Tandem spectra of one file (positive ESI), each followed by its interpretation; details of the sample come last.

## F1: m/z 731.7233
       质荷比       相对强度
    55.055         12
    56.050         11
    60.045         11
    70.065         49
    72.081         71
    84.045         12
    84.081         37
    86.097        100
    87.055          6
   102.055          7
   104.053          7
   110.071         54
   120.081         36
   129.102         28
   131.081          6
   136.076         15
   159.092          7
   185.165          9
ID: Small ions: 159.092 C10H11N2+, 136.076 C8H10NO+, 131.081 C5H11N2O2+, 129.102 C6H13N2O+, 120.081 C8H10N+, 110.071 C5H8N3+, 102.055 C4H8NO2+, 87.055 C3H7N2O+, 86.097 C5H12N+, 84.081 C5H10N+, 84.045 C4H6NO+, 72.081 C4H10N+, 70.065 C4H8N+, 60.045 C2H6NO+, 56.050 C3H6N+, 55.055 C4H7+. Often a marker: 120.081 (phenylalanine immonium), 110.071 (histidine immonium), 86.097 (leucine or isoleucine immonium); isomers are possible. Retention 4.6 min.

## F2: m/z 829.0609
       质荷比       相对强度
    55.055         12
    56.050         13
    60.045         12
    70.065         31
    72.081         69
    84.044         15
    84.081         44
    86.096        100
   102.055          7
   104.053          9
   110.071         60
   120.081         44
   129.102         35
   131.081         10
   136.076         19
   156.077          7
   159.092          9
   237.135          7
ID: Small ions: 159.092 C10H11N2+, 156.077 C6H10N3O2+, 136.076 C8H10NO+, 131.081 C5H11N2O2+, 129.102 C6H13N2O+, 120.081 C8H10N+, 110.071 C5H8N3+, 102.055 C4H8NO2+, 86.096 C5H12N+, 84.081 C5H10N+, 84.044 C4H6NO+, 72.081 C4H10N+, 70.065 C4H8N+, 60.045 C2H6NO+, 56.050 C3H6N+, 55.055 C4H7+. Often a marker: 136.076 (tyrosine immonium), 120.081 (phenylalanine immonium), 110.071 (histidine immonium); isomers are possible. Retention 4.6 min.

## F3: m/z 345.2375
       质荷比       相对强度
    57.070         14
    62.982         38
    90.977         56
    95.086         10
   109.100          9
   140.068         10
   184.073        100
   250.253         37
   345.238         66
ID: Small ions: 95.086 C7H11+, 57.070 C4H9+. Retention 7.9 min.

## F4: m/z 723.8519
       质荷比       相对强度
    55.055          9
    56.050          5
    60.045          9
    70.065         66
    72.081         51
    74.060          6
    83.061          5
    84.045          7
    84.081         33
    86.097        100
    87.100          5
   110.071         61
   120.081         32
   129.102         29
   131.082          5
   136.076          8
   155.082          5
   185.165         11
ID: Small ions: 155.082 C7H11N2O2+, 136.076 C8H10NO+, 131.082 C5H11N2O2+, 129.102 C6H13N2O+, 120.081 C8H10N+, 110.071 C5H8N3+, 86.097 C5H12N+, 84.081 C5H10N+, 84.045 C4H6NO+, 74.060 C3H8NO+, 72.081 C4H10N+, 70.065 C4H8N+, 60.045 C2H6NO+, 56.050 C3H6N+, 55.055 C4H7+. Often a marker: 120.081 (phenylalanine immonium), 110.071 (histidine immonium), 86.097 (leucine or isoleucine immonium); isomers are possible. Retention 4.6 min.

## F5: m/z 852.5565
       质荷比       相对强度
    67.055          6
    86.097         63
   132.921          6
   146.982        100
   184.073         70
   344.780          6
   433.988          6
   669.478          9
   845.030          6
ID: Small ions: 86.097 C5H12N+, 67.055 C5H7+. Retention 8.9 min.

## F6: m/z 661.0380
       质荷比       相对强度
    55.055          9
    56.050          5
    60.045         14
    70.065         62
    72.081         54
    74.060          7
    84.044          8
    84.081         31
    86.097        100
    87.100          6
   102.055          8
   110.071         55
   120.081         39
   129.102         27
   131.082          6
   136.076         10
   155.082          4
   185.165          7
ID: Small ions: 136.076 C8H10NO+, 131.082 C5H11N2O2+, 129.102 C6H13N2O+, 120.081 C8H10N+, 110.071 C5H8N3+, 102.055 C4H8NO2+, 86.097 C5H12N+, 84.081 C5H10N+, 84.044 C4H6NO+, 74.060 C3H8NO+, 72.081 C4H10N+, 70.065 C4H8N+, 60.045 C2H6NO+, 56.050 C3H6N+, 55.055 C4H7+. Often a marker: 120.081 (phenylalanine immonium), 110.071 (histidine immonium), 86.097 (leucine or isoleucine immonium); isomers are possible. Retention 4.6 min.

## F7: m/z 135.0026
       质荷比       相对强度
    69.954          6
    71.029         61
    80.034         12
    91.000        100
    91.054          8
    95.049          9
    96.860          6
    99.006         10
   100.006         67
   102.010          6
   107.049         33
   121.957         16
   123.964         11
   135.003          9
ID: Unknown. Retention 7.7 min.

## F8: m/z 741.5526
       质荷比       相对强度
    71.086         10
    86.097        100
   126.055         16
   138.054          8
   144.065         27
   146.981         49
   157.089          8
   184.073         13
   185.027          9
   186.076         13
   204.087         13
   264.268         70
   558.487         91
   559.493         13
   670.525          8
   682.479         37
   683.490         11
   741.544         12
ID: Likely formula C41H77N2O7P ([M+H]+, ion C41H78N2O7P+). This scan alone may not settle the call. Estimated probability 0.70. Retention 8.3 min.
Peak formulas, by exact mass: 71.086: C5H11+ | 86.097: C5H12N+ | 126.055: C6H8NO2+ | 138.054: C7H8NO2+ | 144.065: C6H10NO3+ | 184.073: C5H15NO4P+ | 186.076: C8H12NO4+ | 264.268: C18H34N+ | 558.487: C36H64NO3+ | 682.479: C38H69NO7P+ | 683.490: C38H70NO7P+•

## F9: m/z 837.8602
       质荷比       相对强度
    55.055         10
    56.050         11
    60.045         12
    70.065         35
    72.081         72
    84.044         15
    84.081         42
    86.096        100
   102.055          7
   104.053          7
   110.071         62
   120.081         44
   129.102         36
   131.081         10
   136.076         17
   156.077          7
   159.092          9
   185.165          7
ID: Small ions: 159.092 C10H11N2+, 156.077 C6H10N3O2+, 136.076 C8H10NO+, 131.081 C5H11N2O2+, 129.102 C6H13N2O+, 120.081 C8H10N+, 110.071 C5H8N3+, 102.055 C4H8NO2+, 86.096 C5H12N+, 84.081 C5H10N+, 84.044 C4H6NO+, 72.081 C4H10N+, 70.065 C4H8N+, 60.045 C2H6NO+, 56.050 C3H6N+, 55.055 C4H7+. Often a marker: 136.076 (tyrosine immonium), 120.081 (phenylalanine immonium), 110.071 (histidine immonium); isomers are possible. Retention 4.6 min.

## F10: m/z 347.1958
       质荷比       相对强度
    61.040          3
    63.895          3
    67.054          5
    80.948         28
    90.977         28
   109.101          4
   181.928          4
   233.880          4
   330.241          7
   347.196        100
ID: Small ions: 109.101 C8H13+, 67.054 C5H7+. Retention 7.5 min.

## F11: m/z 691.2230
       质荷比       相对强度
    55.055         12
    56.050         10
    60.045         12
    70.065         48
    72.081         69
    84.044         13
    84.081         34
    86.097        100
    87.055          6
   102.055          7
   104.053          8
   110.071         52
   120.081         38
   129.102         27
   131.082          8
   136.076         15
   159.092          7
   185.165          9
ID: Small ions: 159.092 C10H11N2+, 136.076 C8H10NO+, 131.082 C5H11N2O2+, 129.102 C6H13N2O+, 120.081 C8H10N+, 110.071 C5H8N3+, 102.055 C4H8NO2+, 87.055 C3H7N2O+, 86.097 C5H12N+, 84.081 C5H10N+, 84.044 C4H6NO+, 72.081 C4H10N+, 70.065 C4H8N+, 60.045 C2H6NO+, 56.050 C3H6N+, 55.055 C4H7+. Often a marker: 136.076 (tyrosine immonium), 120.081 (phenylalanine immonium), 110.071 (histidine immonium); isomers are possible. Retention 4.6 min.

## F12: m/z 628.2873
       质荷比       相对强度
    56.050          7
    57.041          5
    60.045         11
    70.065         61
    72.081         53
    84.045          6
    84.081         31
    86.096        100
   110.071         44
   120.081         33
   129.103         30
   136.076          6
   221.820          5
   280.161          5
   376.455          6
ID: Small ions: 136.076 C8H10NO+, 129.103 C6H13N2O+, 120.081 C8H10N+, 110.071 C5H8N3+, 86.096 C5H12N+, 84.081 C5H10N+, 84.045 C4H6NO+, 72.081 C4H10N+, 70.065 C4H8N+, 60.045 C2H6NO+, 56.050 C3H6N+. Often a marker: 120.081 (phenylalanine immonium), 110.071 (histidine immonium), 86.096 (leucine or isoleucine immonium); isomers are possible. Retention 4.6 min.

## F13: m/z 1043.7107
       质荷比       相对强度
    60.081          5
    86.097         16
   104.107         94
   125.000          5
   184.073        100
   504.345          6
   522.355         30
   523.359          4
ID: Small ions: 104.107 C5H14NO+, 86.097 C5H12N+. Often a marker: 104.107 (choline); isomers are possible. Retention 6.4 min.

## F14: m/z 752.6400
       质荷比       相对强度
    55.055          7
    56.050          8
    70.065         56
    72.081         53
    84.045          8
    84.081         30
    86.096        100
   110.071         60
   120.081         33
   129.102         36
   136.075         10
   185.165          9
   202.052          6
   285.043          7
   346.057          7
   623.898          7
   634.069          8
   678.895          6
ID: Small ions: 129.102 C6H13N2O+, 120.081 C8H10N+, 110.071 C5H8N3+, 86.096 C5H12N+, 84.081 C5H10N+, 84.045 C4H6NO+, 72.081 C4H10N+, 70.065 C4H8N+, 56.050 C3H6N+, 55.055 C4H7+. Often a marker: 120.081 (phenylalanine immonium), 110.071 (histidine immonium), 86.096 (leucine or isoleucine immonium); isomers are possible. Retention 5.0 min.

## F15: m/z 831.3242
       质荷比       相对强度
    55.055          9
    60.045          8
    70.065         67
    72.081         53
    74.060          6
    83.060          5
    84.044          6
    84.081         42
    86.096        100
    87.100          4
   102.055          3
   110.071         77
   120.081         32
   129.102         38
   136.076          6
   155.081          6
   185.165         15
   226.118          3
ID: Small ions: 155.081 C7H11N2O2+, 136.076 C8H10NO+, 129.102 C6H13N2O+, 120.081 C8H10N+, 110.071 C5H8N3+, 86.096 C5H12N+, 84.081 C5H10N+, 84.044 C4H6NO+, 83.060 C4H7N2+, 74.060 C3H8NO+, 72.081 C4H10N+, 70.065 C4H8N+, 60.045 C2H6NO+, 55.055 C4H7+. Often a marker: 120.081 (phenylalanine immonium), 110.071 (histidine immonium), 86.096 (leucine or isoleucine immonium); isomers are possible. Retention 4.5 min.

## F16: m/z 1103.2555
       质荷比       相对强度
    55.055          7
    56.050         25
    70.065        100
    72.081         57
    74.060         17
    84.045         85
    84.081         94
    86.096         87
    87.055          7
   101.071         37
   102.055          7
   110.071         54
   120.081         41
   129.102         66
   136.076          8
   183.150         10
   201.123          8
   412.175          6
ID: Small ions: 136.076 C8H10NO+, 129.102 C6H13N2O+, 120.081 C8H10N+, 110.071 C5H8N3+, 102.055 C4H8NO2+, 101.071 C4H9N2O+, 87.055 C3H7N2O+, 86.096 C5H12N+, 84.081 C5H10N+, 84.045 C4H6NO+, 74.060 C3H8NO+, 72.081 C4H10N+, 70.065 C4H8N+, 56.050 C3H6N+, 55.055 C4H7+. Often a marker: 120.081 (phenylalanine immonium), 110.071 (histidine immonium), 86.096 (leucine or isoleucine immonium); isomers are possible. Retention 5.6 min.

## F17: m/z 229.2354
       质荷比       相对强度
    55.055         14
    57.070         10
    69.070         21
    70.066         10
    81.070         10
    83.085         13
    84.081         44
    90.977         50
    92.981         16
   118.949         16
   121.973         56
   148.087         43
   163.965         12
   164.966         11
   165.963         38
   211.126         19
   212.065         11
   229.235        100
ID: Ion formula C14H30NO+; adduct and structure open. What was isolated is the M+1 isotope of that ion. Retention 7.8 min.

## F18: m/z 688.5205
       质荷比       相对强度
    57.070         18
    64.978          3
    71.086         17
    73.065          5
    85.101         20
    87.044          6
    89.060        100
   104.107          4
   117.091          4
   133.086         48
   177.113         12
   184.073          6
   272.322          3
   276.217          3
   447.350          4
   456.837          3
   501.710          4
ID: [M+NH4]+ of C34H70O12; a weak lead is CCCCCCCCCCCCOCCOCCOCCOCCOCCOCCOCCOCCOCCOCCOCCO or something close to it. Estimated probability 0.57. Retention 7.1 min.
Peak formulas, by exact mass: 57.070: C4H9+ | 71.086: C5H11+ | 73.065: C4H9O+ | 85.101: C6H13+ | 87.044: C4H7O2+ | 89.060: C4H9O2+ | 117.091: C6H13O2+ | 133.086: C6H13O3+ | 177.113: C8H17O4+
Chance of each structure for C34H70O12 [M+NH4]+: CCCCCCCCCCCCOCCOCCOCCOCCOCCOCCOCCOCCOCCOCCOCCO: 0.57 | none of these: 0.43

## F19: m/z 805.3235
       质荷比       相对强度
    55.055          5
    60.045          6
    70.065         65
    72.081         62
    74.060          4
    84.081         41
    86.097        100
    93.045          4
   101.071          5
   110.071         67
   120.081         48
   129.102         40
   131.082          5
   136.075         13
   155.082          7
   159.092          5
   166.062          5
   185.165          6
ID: Small ions: 159.092 C10H11N2+, 155.082 C7H11N2O2+, 129.102 C6H13N2O+, 120.081 C8H10N+, 110.071 C5H8N3+, 101.071 C4H9N2O+, 86.097 C5H12N+, 84.081 C5H10N+, 72.081 C4H10N+, 70.065 C4H8N+, 60.045 C2H6NO+, 55.055 C4H7+. Often a marker: 120.081 (phenylalanine immonium), 110.071 (histidine immonium), 86.097 (leucine or isoleucine immonium); isomers are possible. Retention 4.9 min.

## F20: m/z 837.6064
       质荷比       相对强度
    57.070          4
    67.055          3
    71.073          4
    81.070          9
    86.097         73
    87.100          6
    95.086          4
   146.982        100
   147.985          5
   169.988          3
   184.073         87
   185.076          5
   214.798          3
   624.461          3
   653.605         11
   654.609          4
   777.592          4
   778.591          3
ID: Tentative composition C47H86N2O8P+. This scan alone may not settle the call. Estimated probability 0.71. Retention 8.9 min.
Peak formulas, by exact mass: 81.070: C6H9+ | 86.097: C5H12N+ | 95.086: C7H11+ | 184.073: C5H15NO4P+

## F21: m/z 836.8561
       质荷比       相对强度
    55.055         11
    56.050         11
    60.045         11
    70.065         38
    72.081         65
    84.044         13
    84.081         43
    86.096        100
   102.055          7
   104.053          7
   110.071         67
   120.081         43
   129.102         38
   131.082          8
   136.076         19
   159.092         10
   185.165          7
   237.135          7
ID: Small ions: 159.092 C10H11N2+, 136.076 C8H10NO+, 131.082 C5H11N2O2+, 129.102 C6H13N2O+, 120.081 C8H10N+, 110.071 C5H8N3+, 102.055 C4H8NO2+, 86.096 C5H12N+, 84.081 C5H10N+, 84.044 C4H6NO+, 72.081 C4H10N+, 70.065 C4H8N+, 60.045 C2H6NO+, 56.050 C3H6N+, 55.055 C4H7+. Often a marker: 136.076 (tyrosine immonium), 120.081 (phenylalanine immonium), 110.071 (histidine immonium); isomers are possible. Retention 4.6 min.

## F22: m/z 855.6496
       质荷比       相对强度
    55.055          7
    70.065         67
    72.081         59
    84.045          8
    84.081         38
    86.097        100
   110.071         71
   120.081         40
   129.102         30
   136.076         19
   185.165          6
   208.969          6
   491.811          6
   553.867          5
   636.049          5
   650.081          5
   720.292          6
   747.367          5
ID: Small ions: 136.076 C8H10NO+, 129.102 C6H13N2O+, 120.081 C8H10N+, 110.071 C5H8N3+, 86.097 C5H12N+, 84.081 C5H10N+, 84.045 C4H6NO+, 72.081 C4H10N+, 70.065 C4H8N+, 55.055 C4H7+. Often a marker: 136.076 (tyrosine immonium), 120.081 (phenylalanine immonium), 110.071 (histidine immonium); isomers are possible. Retention 5.0 min.

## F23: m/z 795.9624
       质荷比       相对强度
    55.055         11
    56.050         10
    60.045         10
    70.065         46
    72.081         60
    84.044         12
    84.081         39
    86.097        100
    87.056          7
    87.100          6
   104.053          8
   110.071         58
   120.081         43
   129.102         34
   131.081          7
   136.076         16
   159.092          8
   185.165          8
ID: Small ions: 159.092 C10H11N2+, 136.076 C8H10NO+, 131.081 C5H11N2O2+, 129.102 C6H13N2O+, 120.081 C8H10N+, 110.071 C5H8N3+, 87.056 C3H7N2O+, 86.097 C5H12N+, 84.081 C5H10N+, 84.044 C4H6NO+, 72.081 C4H10N+, 70.065 C4H8N+, 60.045 C2H6NO+, 56.050 C3H6N+, 55.055 C4H7+. Often a marker: 136.076 (tyrosine immonium), 120.081 (phenylalanine immonium), 110.071 (histidine immonium); isomers are possible. Retention 4.7 min.
